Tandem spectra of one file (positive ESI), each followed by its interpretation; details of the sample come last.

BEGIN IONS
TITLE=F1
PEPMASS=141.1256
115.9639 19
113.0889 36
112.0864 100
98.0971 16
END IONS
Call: Tentative composition C9H17O+. This scan alone may not settle the call. Retention 8.8 min.
Ranked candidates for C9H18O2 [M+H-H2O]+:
- Ethyl heptanoate, CCCCCCC(=O)OCC 16%
- something else 84%

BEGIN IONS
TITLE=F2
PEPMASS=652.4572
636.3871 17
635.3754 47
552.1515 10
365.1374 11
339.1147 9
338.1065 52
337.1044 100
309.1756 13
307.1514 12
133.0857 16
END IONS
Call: Tentative composition C40H62NO6+. Retention 3.0 min.

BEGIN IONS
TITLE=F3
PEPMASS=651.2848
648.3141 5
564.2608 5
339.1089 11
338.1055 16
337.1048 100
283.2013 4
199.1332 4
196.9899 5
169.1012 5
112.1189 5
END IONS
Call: Tentative composition C38H44NaO8+. Another ion of the same compound would help confirm this. Retention 6.2 min.
Peaks:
- 199.1332 = C11H19O3+
- 169.1012 = C13H13+

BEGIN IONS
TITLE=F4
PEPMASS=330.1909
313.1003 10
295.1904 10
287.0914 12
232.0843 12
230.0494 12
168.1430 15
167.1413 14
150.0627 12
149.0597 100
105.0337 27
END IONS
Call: Tentative composition C14H29NNaO6+. Another ion of the same compound would help confirm this. Retention 3.4 min.
Peaks:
- 149.0597 = C9H9O2+
- 105.0337 = C7H5O+

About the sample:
Organism: Homo sapiens
MS platform: maXis
Preparation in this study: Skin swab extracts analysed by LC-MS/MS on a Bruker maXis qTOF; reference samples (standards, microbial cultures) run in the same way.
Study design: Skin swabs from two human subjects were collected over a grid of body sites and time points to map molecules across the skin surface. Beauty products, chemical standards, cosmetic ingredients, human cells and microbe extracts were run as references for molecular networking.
This injection: material: skin swab
Study: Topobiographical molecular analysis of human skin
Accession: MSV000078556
